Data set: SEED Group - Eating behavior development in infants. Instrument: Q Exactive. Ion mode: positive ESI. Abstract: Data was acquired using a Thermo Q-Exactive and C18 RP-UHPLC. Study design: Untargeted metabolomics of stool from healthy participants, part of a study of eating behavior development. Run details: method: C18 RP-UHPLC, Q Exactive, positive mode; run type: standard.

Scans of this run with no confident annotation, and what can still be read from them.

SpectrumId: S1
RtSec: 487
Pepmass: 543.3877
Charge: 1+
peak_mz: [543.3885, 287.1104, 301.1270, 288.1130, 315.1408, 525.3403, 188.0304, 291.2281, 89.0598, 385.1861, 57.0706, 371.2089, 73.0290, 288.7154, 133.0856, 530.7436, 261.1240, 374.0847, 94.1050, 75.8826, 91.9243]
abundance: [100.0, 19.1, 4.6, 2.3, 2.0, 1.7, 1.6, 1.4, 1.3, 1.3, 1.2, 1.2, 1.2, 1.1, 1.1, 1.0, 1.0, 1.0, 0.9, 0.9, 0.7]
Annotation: Ion C28H56NaO8+, likely [M+Na]+ of C28H56O8; structure open. A better scan would help confirm this. Confidence 0.75.
Peak formulas, by exact mass: 57.0706 = C4H9+; 73.0290 = C3H5O2+; 291.2281 = C17H32NaO2+; 301.1270 = C12H22NaO7+; 315.1408 = C13H24NaO7+; 543.3885 = C28H56NaO8+ precursor

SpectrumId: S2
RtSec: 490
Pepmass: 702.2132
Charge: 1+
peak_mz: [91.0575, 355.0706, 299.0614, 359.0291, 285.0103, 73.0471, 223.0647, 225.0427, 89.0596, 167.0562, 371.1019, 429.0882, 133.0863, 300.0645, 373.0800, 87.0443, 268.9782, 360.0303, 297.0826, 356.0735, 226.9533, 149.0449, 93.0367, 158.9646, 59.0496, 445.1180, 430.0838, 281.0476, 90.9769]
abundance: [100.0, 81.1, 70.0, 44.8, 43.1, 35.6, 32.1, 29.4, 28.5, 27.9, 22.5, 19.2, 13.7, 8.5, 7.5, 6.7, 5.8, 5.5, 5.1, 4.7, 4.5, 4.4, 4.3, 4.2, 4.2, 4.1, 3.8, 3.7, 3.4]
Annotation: Likely siloxane background ion. Confidence 0.95.

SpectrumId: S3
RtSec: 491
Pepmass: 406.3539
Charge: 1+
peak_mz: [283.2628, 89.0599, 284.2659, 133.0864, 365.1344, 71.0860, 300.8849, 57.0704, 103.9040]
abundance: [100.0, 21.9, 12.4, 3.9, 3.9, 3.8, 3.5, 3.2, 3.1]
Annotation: Ion C22H48NO5+, likely [M+NH4]+ of C22H44O5; structure open. Much of the strong signal is not assigned to this ion.
